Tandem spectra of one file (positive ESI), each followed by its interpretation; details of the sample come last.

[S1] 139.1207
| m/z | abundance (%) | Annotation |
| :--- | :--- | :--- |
| 55.0148 | 5 |  |
| 56.0469 | 11 |  |
| 58.0267 | 5 |  |
| 68.0458 | 3 |  |
| 70.0637 | 22 | C4H8N+ |
| 81.0514 | 5 |  |
| 82.0467 | 6 |  |
| 83.0626 | 8 |  |
| 85.0362 | 6 |  |
| 86.0609 | 7 |  |
| 87.0240 | 5 |  |
| 95.0553 | 3 |  |
| 96.0417 | 4 |  |
| 96.0674 | 77 |  |
| 97.0708 | 11 |  |
| 98.0474 | 3 |  |
| 109.0760 | 24 | C6H9N2+ |
| 110.0826 | 34 |  |
| 111.0894 | 5 |  |
| 112.0725 | 4 |  |
| 124.0990 | 5 |  |
| 139.1217 | 100 | C8H15N2+ precursor |
-> C8H15N2+; most likely C8H14N2 as [M+H]+. No structure assigned. Elutes at 0.6 min.

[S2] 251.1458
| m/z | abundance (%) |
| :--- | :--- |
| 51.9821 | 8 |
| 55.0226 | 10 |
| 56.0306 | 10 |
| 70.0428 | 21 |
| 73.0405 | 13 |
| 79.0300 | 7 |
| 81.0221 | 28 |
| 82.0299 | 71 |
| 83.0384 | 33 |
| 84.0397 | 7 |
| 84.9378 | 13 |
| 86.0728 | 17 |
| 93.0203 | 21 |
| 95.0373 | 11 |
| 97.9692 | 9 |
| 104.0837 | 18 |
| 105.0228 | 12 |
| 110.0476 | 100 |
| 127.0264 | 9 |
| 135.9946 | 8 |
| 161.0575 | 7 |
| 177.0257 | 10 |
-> By mass alone: 73.0405 C2H5N2O+. Elutes at 0.7 min.

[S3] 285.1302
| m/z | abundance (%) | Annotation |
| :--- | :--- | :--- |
| 82.0496 | 6 |  |
| 83.0586 | 6 | C4H7N2+ |
| 95.0597 | 3 |  |
| 110.0702 | 100 | C5H8N3+ |
| 120.0794 | 14 | C8H10N+ |
| 121.0837 | 3 |  |
| 123.0509 | 3 |  |
| 130.0658 | 4 |  |
| 131.9823 | 2 |  |
| 141.0299 | 2 |  |
| 164.0207 | 3 |  |
| 166.0587 | 6 |  |
| 209.0557 | 7 |  |
| 212.1159 | 20 | C13H14N3+ |
| 213.1195 | 5 |  |
| 257.1343 | 15 |  |
| 258.1431 | 4 |  |
| 267.1270 | 3 |  |
| 268.1068 | 8 | C15H14N3O2+ |
| 269.1049 | 3 |  |
| 269.1221 | 2 |  |
| 285.1323 | 45 | C15H17N4O2+ precursor |
-> Ion formula probably C15H17N4O2+. Elutes at 0.7 min.

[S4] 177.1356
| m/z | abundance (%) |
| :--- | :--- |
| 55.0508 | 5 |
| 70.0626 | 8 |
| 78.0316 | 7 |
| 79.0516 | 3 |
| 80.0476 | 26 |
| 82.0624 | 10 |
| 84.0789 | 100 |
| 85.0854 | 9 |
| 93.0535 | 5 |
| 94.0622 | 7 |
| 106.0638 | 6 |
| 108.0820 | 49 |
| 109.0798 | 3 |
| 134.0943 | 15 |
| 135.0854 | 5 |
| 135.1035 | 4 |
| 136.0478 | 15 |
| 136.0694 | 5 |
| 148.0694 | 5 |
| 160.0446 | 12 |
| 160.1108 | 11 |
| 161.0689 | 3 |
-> By mass alone: 84.0789 C5H10N+. Commonly read as 84.0789 (lysine or pipecolate immonium), though other structures fit. Elutes at 0.7 min.

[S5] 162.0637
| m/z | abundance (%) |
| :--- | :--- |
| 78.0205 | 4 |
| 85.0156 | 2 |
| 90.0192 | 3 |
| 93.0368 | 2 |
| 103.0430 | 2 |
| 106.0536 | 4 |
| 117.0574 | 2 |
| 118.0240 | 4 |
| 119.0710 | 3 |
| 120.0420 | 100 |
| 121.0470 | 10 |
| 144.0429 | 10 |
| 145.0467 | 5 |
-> Ion formula probably C8H8N3O+. A better scan would help confirm this. Much of the strong signal is not assigned to this ion. Elutes at 0.9 min.

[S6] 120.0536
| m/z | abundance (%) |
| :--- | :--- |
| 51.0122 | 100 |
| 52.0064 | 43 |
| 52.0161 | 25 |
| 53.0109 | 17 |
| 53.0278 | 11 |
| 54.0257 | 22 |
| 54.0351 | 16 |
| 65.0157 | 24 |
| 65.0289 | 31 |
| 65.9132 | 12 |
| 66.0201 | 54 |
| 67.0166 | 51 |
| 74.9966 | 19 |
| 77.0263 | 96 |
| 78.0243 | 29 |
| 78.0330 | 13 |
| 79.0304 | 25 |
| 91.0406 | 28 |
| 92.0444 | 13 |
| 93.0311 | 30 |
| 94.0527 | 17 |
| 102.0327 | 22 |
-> Mass differences fit C2H7N to 74.9966. By mass alone: 54.0351 C3H4N+. Elutes at 0.9 min.

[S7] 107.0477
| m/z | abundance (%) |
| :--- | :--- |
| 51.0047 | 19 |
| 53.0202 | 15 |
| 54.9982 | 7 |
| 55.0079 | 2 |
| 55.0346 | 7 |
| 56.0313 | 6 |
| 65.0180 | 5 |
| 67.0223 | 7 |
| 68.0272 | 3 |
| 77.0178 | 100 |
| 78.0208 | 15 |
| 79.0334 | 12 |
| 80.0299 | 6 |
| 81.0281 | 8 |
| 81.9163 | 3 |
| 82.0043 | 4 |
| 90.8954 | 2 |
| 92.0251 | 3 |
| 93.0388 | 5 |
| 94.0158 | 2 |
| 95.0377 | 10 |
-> Ion formula C7H7O+; adduct and structure open. A better scan would help confirm this. Much of the strong signal is not assigned to this ion. Elutes at 1.0 min.

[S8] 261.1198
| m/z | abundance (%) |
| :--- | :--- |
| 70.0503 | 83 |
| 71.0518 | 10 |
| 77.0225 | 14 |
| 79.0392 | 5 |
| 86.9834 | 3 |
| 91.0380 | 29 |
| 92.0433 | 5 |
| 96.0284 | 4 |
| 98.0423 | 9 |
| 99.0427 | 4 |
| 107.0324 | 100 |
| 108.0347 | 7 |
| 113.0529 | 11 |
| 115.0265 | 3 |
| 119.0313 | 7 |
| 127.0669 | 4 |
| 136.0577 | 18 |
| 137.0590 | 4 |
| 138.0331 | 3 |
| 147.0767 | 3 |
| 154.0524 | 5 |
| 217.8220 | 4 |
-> Ion formula probably C14H17N2O3+. A better scan would help confirm this. Much of the strong signal is not assigned to this ion. Elutes at 1.0 min.

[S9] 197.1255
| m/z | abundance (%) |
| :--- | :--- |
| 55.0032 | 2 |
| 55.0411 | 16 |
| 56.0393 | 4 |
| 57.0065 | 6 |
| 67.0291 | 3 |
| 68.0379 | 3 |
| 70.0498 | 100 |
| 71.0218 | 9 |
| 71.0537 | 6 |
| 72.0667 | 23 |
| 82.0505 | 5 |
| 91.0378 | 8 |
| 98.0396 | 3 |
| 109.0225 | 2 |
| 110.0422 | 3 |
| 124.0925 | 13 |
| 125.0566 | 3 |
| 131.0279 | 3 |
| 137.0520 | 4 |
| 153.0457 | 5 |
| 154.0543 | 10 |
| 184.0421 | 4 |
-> Ion formula probably C10H17N2O2+. A better scan would help confirm this. Much of the strong signal is not assigned to this ion. Elutes at 1.0 min.

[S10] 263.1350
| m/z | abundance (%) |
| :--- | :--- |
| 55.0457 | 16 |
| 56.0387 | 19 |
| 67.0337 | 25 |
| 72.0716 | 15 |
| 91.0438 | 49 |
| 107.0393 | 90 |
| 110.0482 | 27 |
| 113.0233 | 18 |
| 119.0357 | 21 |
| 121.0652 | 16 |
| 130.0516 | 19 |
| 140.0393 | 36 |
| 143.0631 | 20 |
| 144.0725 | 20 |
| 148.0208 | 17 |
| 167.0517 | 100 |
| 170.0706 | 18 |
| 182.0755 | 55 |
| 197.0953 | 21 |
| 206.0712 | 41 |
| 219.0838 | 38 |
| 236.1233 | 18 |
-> Mass differences fit HCN to 236.1233. By mass alone: 113.0233 C5H5O3+. Elutes at 1.1 min.

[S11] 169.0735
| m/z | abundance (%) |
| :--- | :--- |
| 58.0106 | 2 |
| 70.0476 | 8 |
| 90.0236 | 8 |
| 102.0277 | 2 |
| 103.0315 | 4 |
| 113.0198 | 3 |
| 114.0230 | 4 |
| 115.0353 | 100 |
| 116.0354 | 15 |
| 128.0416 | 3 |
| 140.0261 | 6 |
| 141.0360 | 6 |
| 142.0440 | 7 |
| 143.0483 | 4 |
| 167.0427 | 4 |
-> Ion formula C11H9N2+; adduct and structure open. A better scan would help confirm this. Much of the strong signal is not assigned to this ion. Elutes at 1.1 min.

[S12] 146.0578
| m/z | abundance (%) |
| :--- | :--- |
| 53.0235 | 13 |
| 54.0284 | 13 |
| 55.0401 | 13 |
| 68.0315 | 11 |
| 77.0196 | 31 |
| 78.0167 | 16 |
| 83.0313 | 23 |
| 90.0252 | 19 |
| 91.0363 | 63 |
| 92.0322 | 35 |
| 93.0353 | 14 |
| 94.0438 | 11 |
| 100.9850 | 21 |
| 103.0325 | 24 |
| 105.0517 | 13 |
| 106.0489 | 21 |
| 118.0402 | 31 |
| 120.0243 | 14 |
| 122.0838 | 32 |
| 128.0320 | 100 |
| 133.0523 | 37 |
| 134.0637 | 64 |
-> Ion formula probably C9H8NO+. A better scan would help confirm this. Elutes at 1.1 min.

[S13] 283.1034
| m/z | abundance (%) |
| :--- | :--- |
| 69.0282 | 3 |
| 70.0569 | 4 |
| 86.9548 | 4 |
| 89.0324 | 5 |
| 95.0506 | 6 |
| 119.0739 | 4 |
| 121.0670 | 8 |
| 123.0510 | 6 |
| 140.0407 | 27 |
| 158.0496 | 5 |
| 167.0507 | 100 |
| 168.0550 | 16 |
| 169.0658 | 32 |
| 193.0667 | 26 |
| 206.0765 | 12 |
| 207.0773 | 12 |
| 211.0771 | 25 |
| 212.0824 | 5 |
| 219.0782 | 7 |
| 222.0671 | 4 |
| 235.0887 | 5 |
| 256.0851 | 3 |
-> Ion formula probably C16H15N2O3+. A better scan would help confirm this. Elutes at 1.1 min.

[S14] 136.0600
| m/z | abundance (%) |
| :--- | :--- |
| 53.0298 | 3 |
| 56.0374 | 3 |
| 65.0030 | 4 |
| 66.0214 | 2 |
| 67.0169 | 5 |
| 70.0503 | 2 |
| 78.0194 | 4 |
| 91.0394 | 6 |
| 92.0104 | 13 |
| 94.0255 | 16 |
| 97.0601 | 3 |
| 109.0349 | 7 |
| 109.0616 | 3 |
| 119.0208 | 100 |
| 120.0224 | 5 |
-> Ion formula probably C5H6N5+. A better scan would help confirm this. Elutes at 1.1 min.

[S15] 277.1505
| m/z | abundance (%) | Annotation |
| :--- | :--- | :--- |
| 77.0226 | 21 | C2H5O3+ |
| 91.0393 | 69 | C3H7O3+ |
| 92.0456 | 26 |  |
| 93.0188 | 16 |  |
| 94.0386 | 17 |  |
| 98.0441 | 18 |  |
| 107.0337 | 100 |  |
| 107.9990 | 23 |  |
| 113.0181 | 16 |  |
| 114.0266 | 15 |  |
| 119.0369 | 21 |  |
| 120.0394 | 19 |  |
| 120.0490 | 19 |  |
| 133.0439 | 17 |  |
| 136.0589 | 20 |  |
| 137.0909 | 29 | C4H13N2O3+ |
| 138.0240 | 22 |  |
| 140.1284 | 22 |  |
| 149.0414 | 29 |  |
| 170.0590 | 23 |  |
| 173.0900 | 26 |  |
| 175.0881 | 17 |  |
-> Ion formula probably C13H22N2NaO3+. This ion alone may not settle the call. Elutes at 1.1 min.

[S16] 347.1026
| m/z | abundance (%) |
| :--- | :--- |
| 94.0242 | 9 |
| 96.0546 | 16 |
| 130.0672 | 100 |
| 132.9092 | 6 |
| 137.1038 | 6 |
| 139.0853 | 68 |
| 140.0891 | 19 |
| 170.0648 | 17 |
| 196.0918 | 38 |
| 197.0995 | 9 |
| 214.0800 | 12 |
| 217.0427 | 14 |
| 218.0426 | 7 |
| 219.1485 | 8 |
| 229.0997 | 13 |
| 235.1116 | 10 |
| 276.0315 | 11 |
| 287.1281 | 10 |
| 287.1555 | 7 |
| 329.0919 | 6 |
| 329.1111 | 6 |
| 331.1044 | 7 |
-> Ion formula probably C20H16ClN4+. A better scan would help confirm this. Elutes at 1.2 min.

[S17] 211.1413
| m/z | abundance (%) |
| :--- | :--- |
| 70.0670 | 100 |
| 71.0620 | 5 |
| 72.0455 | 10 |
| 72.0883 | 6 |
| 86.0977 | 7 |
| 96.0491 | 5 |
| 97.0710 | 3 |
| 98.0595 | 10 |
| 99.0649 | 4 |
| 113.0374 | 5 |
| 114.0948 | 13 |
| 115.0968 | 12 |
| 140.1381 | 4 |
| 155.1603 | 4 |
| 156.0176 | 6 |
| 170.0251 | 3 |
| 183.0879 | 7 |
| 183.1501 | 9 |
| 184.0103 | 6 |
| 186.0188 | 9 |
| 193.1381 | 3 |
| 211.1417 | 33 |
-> Ion formula probably C11H19N2O2+. Much of the strong signal is not assigned to this ion. Elutes at 1.3 min.

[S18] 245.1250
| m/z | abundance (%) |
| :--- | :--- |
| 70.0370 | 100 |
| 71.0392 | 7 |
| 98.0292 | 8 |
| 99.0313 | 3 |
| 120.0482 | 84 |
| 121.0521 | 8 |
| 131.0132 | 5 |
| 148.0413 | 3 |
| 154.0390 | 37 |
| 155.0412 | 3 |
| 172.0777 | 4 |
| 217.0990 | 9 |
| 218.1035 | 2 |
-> Ion formula probably C14H17N2O2+. A better scan would help confirm this. Much of the strong signal is not assigned to this ion. Elutes at 1.3 min.

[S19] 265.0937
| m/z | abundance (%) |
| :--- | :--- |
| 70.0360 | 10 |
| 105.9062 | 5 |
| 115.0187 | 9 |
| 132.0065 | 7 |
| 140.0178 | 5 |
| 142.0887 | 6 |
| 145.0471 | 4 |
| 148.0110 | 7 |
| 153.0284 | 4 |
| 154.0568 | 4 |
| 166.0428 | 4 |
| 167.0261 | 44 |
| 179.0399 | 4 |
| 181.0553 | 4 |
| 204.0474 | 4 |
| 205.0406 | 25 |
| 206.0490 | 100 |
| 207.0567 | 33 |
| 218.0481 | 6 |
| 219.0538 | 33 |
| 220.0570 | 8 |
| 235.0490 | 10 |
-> Ion formula probably C16H13N2O2+. A better scan would help confirm this. Elutes at 1.3 min.

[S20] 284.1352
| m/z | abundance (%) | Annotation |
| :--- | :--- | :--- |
| 71.0829 | 4 |  |
| 72.0774 | 4 |  |
| 115.0835 | 8 |  |
| 130.0646 | 100 | C9H8N+ |
| 131.0742 | 6 |  |
| 132.0862 | 9 |  |
| 141.1044 | 4 |  |
| 149.0680 | 7 |  |
| 149.1049 | 5 |  |
| 150.0714 | 6 |  |
| 150.1097 | 5 |  |
| 150.9792 | 7 |  |
| 153.0636 | 4 |  |
| 170.0588 | 13 | C11H8NO+ |
| 171.0582 | 8 |  |
| 187.0831 | 5 |  |
| 196.0935 | 4 |  |
| 242.0281 | 9 |  |
| 249.0989 | 12 | C16H13N2O+ |
| 267.0849 | 13 |  |
| 267.1071 | 10 |  |
| 267.1475 | 7 |  |
-> [M+H]+ of C16H17N3O2; a weak lead is cyclo(L-Trp-L-Pro), O=C1NC(Cc2c[nH]c3ccccc23)C(=O)N2CCCC12 or something close to it. A better scan would help confirm this. Elutes at 1.4 min.
Chance of each structure for C16H17N3O2 [M+H]+: cyclo(L-Trp-L-Pro), O=C1NC(Cc2c[nH]c3ccccc23)C(=O)N2CCCC12, p=0.23; none of these, p=0.77

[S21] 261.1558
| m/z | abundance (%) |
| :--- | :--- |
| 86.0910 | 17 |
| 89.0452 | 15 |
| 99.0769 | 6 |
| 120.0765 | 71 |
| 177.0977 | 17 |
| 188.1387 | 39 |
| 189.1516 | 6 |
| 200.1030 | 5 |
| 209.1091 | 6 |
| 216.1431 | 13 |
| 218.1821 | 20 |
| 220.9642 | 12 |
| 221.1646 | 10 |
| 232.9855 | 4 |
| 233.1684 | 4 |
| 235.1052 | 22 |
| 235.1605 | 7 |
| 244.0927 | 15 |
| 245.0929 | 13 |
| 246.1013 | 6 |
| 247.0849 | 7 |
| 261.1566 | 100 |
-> Ion formula probably C15H21N2O2+. A better scan would help confirm this. Much of the strong signal is not assigned to this ion. Elutes at 1.5 min.

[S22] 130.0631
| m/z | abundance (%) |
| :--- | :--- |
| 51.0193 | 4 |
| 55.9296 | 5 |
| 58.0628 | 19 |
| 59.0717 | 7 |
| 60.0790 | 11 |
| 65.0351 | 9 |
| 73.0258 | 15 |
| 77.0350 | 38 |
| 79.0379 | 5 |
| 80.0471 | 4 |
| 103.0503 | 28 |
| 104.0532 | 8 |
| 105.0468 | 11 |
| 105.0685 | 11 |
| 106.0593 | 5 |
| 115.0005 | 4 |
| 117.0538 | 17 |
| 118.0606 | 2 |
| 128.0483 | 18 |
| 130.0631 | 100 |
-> By mass alone: 117.0538 C5H9O3+. Elutes at 1.5 min.

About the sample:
Source: Antarctic bacteria
MS platform: Agilent QTOF
Medium: YES
Treatment: sodium nitroprusside (SNP)
Study: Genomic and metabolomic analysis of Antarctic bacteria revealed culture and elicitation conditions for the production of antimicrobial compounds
